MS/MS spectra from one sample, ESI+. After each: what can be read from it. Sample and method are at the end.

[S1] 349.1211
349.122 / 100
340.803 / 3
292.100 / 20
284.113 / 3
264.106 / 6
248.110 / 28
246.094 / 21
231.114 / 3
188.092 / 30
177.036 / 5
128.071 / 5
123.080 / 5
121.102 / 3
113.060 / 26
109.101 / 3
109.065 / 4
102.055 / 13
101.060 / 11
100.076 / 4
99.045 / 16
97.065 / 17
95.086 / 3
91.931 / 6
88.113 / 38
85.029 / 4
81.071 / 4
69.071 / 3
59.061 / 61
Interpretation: Low-mass fragments fit 102.055 C4H8NO2+, 88.113 C5H14N+, 59.061 C2H7N2+. Candidate ion formulas, none certain: C17H21N2O4S+ 0.48. RT = 113 s

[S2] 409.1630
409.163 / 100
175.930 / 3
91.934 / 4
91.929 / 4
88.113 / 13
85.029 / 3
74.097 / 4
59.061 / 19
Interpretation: Ion formula C22H26NaO6+; adduct and structure open. Another ion of the same compound would help confirm this. RT = 121 s

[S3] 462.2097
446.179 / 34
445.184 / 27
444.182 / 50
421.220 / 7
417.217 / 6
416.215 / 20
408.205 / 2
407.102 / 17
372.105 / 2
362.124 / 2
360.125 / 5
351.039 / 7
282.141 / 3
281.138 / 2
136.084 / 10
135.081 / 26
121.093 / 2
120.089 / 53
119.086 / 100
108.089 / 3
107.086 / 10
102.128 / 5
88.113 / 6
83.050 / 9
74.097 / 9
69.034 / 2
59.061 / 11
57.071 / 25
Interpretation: Neutral losses: NH3 to 445.184. Low-mass fragments fit 119.086 C9H11+, 59.061 C2H7N2+, 57.071 C4H9+. RT = 136 s

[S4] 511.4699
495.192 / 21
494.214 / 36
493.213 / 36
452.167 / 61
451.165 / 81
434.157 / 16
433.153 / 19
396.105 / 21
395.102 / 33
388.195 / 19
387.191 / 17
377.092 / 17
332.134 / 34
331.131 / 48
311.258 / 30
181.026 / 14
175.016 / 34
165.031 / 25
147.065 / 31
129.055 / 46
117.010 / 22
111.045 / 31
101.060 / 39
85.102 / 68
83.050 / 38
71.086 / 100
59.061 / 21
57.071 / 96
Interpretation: Best ion formula, uncertain: C32H63O4+. Much of the strong signal is not assigned to this ion. RT = 142 s

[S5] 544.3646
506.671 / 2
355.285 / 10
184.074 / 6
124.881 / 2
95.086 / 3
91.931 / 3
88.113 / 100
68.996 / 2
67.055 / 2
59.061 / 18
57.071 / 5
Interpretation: Low-mass fragments fit 88.113 C5H14N+, 59.061 C2H7N2+. RT = 153 s

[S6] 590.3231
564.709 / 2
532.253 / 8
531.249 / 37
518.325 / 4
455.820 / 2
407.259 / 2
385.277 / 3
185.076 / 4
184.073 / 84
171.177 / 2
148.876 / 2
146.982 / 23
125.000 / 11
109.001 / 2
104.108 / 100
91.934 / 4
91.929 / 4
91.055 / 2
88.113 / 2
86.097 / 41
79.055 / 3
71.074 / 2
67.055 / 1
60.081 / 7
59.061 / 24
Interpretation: Tentatively the lipid LPC 22:6 (C30H50NO7P, [M+Na]+). RT = 182 s

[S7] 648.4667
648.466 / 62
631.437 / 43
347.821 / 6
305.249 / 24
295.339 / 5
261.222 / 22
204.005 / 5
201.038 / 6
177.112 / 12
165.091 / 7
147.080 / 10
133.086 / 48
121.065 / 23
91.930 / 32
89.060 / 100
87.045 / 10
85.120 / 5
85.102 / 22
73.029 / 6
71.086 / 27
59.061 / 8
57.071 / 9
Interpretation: Low-mass fragments fit 89.060 C4H9O2+, 85.102 C6H13+, 71.086 C5H11+. Often a marker: 89.060 (polyethylene glycol unit); isomers are possible. RT = 211 s

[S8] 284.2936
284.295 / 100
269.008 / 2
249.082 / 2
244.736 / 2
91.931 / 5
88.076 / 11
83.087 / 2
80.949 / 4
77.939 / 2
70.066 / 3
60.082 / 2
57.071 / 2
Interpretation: Likely formula C18H37NO ([M+H]+, ion C18H38NO+). RT = 229 s

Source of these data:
Organism or sample type: Homo sapiens
Instrument: Q-Exactive
Preparation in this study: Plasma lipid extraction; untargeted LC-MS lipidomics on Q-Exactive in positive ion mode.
Clinical group: early-stage lung cancer
Material: plasma
Method: positive mode LC-MS, Q-Exactive
Title: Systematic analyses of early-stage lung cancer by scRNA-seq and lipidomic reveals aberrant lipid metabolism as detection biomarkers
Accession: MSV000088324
